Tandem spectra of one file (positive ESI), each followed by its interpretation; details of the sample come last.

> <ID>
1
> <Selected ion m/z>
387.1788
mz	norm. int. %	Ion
90.0557	7
95.0851	4	C7H11+
105.0695	100	C8H9+
106.0720	6
119.0489	11	C8H7O+
121.0646	9	C8H9O+
368.2777	6
[M+H]+ of C22H26O6; best candidate, uncertain: Cc1ccc(C2OC3COC(c4ccc(C)cc4)OC3C(C(O)CO)O2)cc1. Confidence 0.50. Retention 9.4 min.
Possible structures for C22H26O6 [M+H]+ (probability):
- 0.50 Cc1ccc(C2OC3COC(c4ccc(C)cc4)OC3C(C(O)CO)O2)cc1
- 0.05 Cc1ccc(C2OCC(C3OC(c4ccc(C)cc4)OC3C(O)CO)O2)cc1
- 0.04 Cc1ccc(C2OCC(C(O)C(O)C3COC(c4ccc(C)cc4)O3)O2)cc1
- 0.41 not listed

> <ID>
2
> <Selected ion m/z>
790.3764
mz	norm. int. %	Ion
69.0332	2
105.0695	100	C8H9+
106.0730	8
111.0438	4
121.0644	43	C8H9O+
122.0682	3
129.0542	10	C6H9O3+
147.0649	11	C6H11O4+
226.0677	3
267.1223	15	C14H19O5+
281.1022	2
286.0969	2
387.1803	66	C22H27O6+
388.1830	15
404.2066	28	C22H30NO6+
405.2091	6
406.1534	4
409.1622	37	C24H25O6+
Likely formula C22H26O6 ([2M+NH4]+, ion C44H56NO12+). Another ion of the same compound would help confirm this. Confidence 0.71. Retention 9.1 min.

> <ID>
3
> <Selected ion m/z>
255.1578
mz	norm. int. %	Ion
81.0694	5	C6H9+
93.0689	5	C7H9+
95.0856	8	C7H11+
107.0855	12	C8H11+
109.1008	30	C8H13+
111.0798	16	C7H11O+
125.0960	8	C8H13O+
135.0797	7	C9H11O+
135.1172	5	C10H15+
137.0959	11	C9H13O+
139.0751	13	C8H11O2+
149.1325	13	C11H17+
151.1480	13	C11H19+
167.1424	12	C11H19O+ (C3H4O3 lost)
191.1432	4	C13H19O+ (CH2O2 + H2O lost)
195.1374	100	C12H19O2+ (C2H4O2 lost)
196.1409	18
255.1586	18	C14H23O4+ precursor
Likely formula C14H22O4 ([M+H]+, ion C14H23O4+). Confidence 0.89. Retention 8.3 min.

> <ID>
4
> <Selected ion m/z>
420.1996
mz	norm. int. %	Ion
91.0543	6	C7H7+
119.0486	100	C8H7O+
120.0523	10
129.0537	4
265.1062	7	C14H17O5+
283.1170	39	C14H19O6+
284.1201	6
Likely formula C22H26O7 ([M+NH4]+, ion C22H30NO7+). Confidence 0.90. Retention 8.7 min.

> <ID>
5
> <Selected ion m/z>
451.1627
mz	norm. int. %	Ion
83.0490	34	C5H7O+
117.0098	32
135.0202	11	C4H8O3P+
147.0203	20	C5H8O3P+
147.1166	8	C11H15+
165.0310	31	C5H10O4P+
175.0151	99	C6H8O4P+
181.0259	19	C5H10O5P+
227.0470	13
231.0775	14	C10H16O4P+
275.0677	14
313.1202	7	C15H22O5P+
331.1304	39
377.0894	7	C15H23O7P2+ (C4H10O lost)
387.1914	13
395.1017	19	C15H25O8P2+ (C4H8 lost)
433.1541	9	C19H31O7P2+ (H2O lost)
451.1635	100	C19H33O8P2+ precursor
Ion formula probably C19H33O8P2+. Confidence 0.61. Retention 8.7 min.

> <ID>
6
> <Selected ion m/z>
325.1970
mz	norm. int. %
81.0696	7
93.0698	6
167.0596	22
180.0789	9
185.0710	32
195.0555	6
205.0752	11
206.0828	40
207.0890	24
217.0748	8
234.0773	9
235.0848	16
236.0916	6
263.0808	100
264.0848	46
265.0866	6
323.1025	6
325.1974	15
Fragments with one fitting formula: 93.0698 C7H9+, 81.0696 C6H9+. No confident formula. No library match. Retention 8.3 min.

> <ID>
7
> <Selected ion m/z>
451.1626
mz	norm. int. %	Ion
82.9892	7	H4O3P+
83.0491	42	C5H7O+
117.0098	32
135.0205	16	C4H8O3P+
147.0202	18	C5H8O3P+
165.0310	39	C5H10O4P+
175.0149	100	C6H8O4P+
181.0256	10	C5H10O5P+
227.0462	13	C10H12O4P+
231.0780	12	C10H16O4P+
275.0683	14
313.1208	7	C15H22O5P+
331.1304	25
377.0908	8	C15H23O7P2+ (C4H10O lost)
387.1926	7
395.1010	87	C15H25O8P2+ (C4H8 lost)
396.1048	13
451.1638	49	C19H33O8P2+ precursor
Ion formula probably C19H33O8P2+. Confidence 0.61. Retention 8.3 min.

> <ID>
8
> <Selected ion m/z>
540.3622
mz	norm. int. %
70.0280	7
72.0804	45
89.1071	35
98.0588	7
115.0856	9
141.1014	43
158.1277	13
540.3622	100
Fragments with one fitting formula: 158.1277 C7H16N3O+, 115.0856 C5H11N2O+, 89.1071 C4H13N2+, 72.0804 C4H10N+, 70.0280 C3H4NO+. Formula candidates: C28H50N3O7+ (100% of fragment height). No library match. Retention 9.0 min.

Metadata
Source: Burkholderia cenocepacia
Instrument: impact II
This injection: extract: ethyl acetate; strain: J2315; medium: M9 minimal medium; method: positive mode, impact II
Data set: 04142022 B.cenocepacia pigment specific metabolism
